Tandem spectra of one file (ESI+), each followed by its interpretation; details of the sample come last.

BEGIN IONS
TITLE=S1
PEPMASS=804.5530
124.9995 10 C2H6O4P+
146.9809 11
184.0728 100
185.0753 5
340.2938 4
365.2752 6
367.2739 4
597.4782 6
619.4763 8
623.4957 4
784.5767 4
800.6548 5
801.6485 4
802.5414 17
802.6671 11
804.5483 31
END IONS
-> Probably PC 38:7, C46H78NO8P, as [M+H]+. This scan alone may not settle the call. RT = 756 s

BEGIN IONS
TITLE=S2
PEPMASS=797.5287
120.9662 14
121.1005 10 C9H13+
135.1152 5
184.0734 13
195.0027 68 C3H9NaO6P+
265.2565 6
339.2884 100
340.2910 54
341.2945 14
361.2725 7
459.2485 39
460.2496 12
603.5156 4
613.5222 5 C40H69O4+ loss of C2H10NaO6P
793.5049 4
794.4951 9
795.5106 57
797.5289 78 precursor
END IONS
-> Best ion formula, uncertain: C42H79NaO10P+. RT = 757 s

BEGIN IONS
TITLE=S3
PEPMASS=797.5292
120.9658 15
176.9878 6
184.0741 22
195.0029 37 C3H9NaO6P+
339.2897 100 C21H39O3+
340.2917 50
341.2935 14
361.2688 7 C21H38NaO3+
438.2087 5
459.2468 35 C21H41NaO7P+
460.2528 7
793.5073 7
794.5038 5
795.5131 31
797.5275 67 precursor
END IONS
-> Best ion formula, uncertain: C42H79NaO10P+. RT = 759 s

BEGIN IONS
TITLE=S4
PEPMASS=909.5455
146.9751 5
184.0734 6
203.0517 7 C6H12NaO6+
265.0082 5 C6H11NaO8P+
283.0191 100
284.0271 8
286.9908 22
287.9982 5
305.0004 5
341.3076 27 C21H41O3+
342.3064 10
463.2179 8
593.4405 7
627.5367 25
628.5325 51
629.5409 20
630.5507 11
649.5009 8
650.5079 6
841.5012 5
907.5294 10
909.5491 58 precursor
END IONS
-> Tentatively the lipid PI 38:4 (C47H83O13P, [M+Na]+). RT = 759 s

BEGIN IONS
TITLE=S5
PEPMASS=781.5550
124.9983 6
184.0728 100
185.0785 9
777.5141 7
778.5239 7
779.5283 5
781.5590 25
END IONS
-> Best ion formula, uncertain: C44H79NO8P+. The selected precursor is its M+1 isotope peak. RT = 761 s

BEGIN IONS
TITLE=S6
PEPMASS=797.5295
120.9666 7
121.1006 5 C9H13+
184.0729 26
185.0844 4
195.0029 29 C3H9NaO6P+
339.2886 100
340.2930 51
341.2950 20
361.2694 7 C21H38NaO3+
379.2797 6 C21H40NaO4+
438.1960 5
441.2340 10
457.2259 4
459.2478 97
460.2481 20
461.2592 7
463.2162 6
601.5169 4
794.4825 6
795.5063 17
797.5264 90 precursor
END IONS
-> Best ion formula, uncertain: C42H79NaO10P+. RT = 766 s

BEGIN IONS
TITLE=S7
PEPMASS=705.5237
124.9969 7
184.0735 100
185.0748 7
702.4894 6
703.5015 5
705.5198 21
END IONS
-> Probably PC 30:1, C38H74NO8P, as [M+H]+. The selected precursor is its M+1 isotope peak. RT = 769 s

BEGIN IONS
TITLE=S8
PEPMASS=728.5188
124.9989 4 C2H6O4P+
146.9804 12
184.0728 100
185.0748 5
339.2858 6
521.4552 6 C33H61O4+
537.4842 5 C34H65O4+ loss of C6H10NO4P
538.4887 4
700.4867 5 C38H71NO8P+ loss of C2H4
726.5001 14
728.5215 36 precursor
END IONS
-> Ion C40H75NO8P+, likely [M+H]+ of C40H74NO8P; structure open. RT = 770 s

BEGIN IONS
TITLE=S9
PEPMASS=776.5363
124.9999 7 C2H6O4P+
146.9813 5
184.0730 100
185.0742 5
195.0037 19 C5H8O6P+
589.5166 5 C38H69O4+ loss of C3H10NO6P
590.5181 4
603.5344 5 C39H71O4+ loss of C2H8NO6P
772.5172 14
773.5179 5
774.5609 5
776.5252 7
END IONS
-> Best ion formula, uncertain: C41H79NO10P+. RT = 784 s

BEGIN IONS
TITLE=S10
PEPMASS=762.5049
184.0729 4
239.2355 5 C16H31O+
265.2520 5
313.2712 6 C19H37O3+
339.2898 5 C21H39O3+
577.5179 100
578.5279 7
623.5032 12
624.5046 6
726.5125 5 C40H73NO8P+ loss of CHNa
END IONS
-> Best ion formula, uncertain: C41H74NNaO8P+. This scan alone may not settle the call. RT = 789 s

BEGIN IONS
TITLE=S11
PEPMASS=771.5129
109.1052 5
184.0716 13
195.0028 100 C3H9NaO6P+
196.0033 7
226.9487 4
577.5181 18
578.5203 31
579.5245 16
771.5126 68 precursor
END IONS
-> Best ion formula, uncertain: C40H77NaO10P+. RT = 793 s

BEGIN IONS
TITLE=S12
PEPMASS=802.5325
125.0002 5 C2H6O4P+
146.9812 10
184.0728 100
185.0748 4
195.0034 8
619.4639 8
798.5278 7
799.5380 6
802.5315 35 precursor
END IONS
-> Best ion formula, uncertain: C46H77NO8P+. This scan alone may not settle the call. RT = 794 s

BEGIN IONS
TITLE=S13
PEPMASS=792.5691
121.1023 6 C9H13+
149.1288 5
184.0711 7
198.9738 34
265.2511 14 C18H33O+
266.2557 5
339.2885 10 C21H39O3+
603.5339 100 C39H71O4+ loss of C3H12NO6P
604.5353 44
605.5399 13
649.5155 5 C36H74O7P+ loss of C6H9NO3
650.5172 4
790.5360 5
END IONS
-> Best ion formula, uncertain: C42H83NO10P+. This scan alone may not settle the call. RT = 796 s

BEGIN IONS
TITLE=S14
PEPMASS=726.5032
124.9965 5
146.9814 32
184.0727 100
360.2543 5 C22H34NO3+
521.4563 14 C33H61O4+
522.4617 6
543.4372 9 C35H59O4+ loss of C5H14NO4P
551.5065 6
668.4545 5
726.5018 60 precursor
END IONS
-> Ion C40H73NO8P+, likely [M+H]+ of C40H72NO8P; structure open. This scan alone may not settle the call. RT = 807 s

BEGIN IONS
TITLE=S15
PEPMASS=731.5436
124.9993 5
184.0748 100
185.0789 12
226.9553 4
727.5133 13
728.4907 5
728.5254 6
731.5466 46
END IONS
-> Probably PC 32:2, C40H76NO8P, as [M+H]+. The selected precursor is its M+1 isotope peak. RT = 811 s

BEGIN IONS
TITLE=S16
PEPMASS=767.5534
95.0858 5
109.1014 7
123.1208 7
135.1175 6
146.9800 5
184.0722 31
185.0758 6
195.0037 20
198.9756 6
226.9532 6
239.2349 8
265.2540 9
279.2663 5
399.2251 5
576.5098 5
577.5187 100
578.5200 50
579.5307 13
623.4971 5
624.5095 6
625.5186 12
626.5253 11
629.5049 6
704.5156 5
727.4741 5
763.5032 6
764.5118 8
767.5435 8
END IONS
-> Small ions: 135.1175 C10H15+, 109.1014 C8H13+, 95.0858 C7H11+. RT = 817 s

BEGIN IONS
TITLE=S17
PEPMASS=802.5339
146.9807 21
184.0730 100
461.2638 8 C23H42O7P+
487.2195 5
619.4681 16
620.4715 7
799.5418 5
800.5428 5
802.5365 42 precursor
END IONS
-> Ion C46H77NO8P+, likely [M+H]+ of C46H76NO8P; structure open. This scan alone may not settle the call. RT = 827 s

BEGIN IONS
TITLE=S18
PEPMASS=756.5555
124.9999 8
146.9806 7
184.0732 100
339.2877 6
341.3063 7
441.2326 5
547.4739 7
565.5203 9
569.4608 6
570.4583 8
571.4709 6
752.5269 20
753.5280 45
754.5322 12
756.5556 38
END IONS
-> Formula candidates: C40H80NNaO8P+ (score 0.10, explains 91%). RT = 835 s

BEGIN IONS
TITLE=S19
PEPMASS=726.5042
125.0007 8 C2H6O4P+
146.9822 12
184.0737 100
521.4539 6 C33H61O4+
667.4261 6
726.5020 26 precursor
END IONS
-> Probably PC 32:4, C40H72NO8P, as [M+H]+. RT = 836 s

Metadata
Organism: Homo sapiens
Mass spectrometer: maXis
Sample: clinical group: cystic fibrosis; extract: ethyl acetate:methanol:water 2:2:1; material: lung tissue
Data set: Cystic Fibrosis Human lung tissue
Tags: cystic fibrosis, human tissue, lung
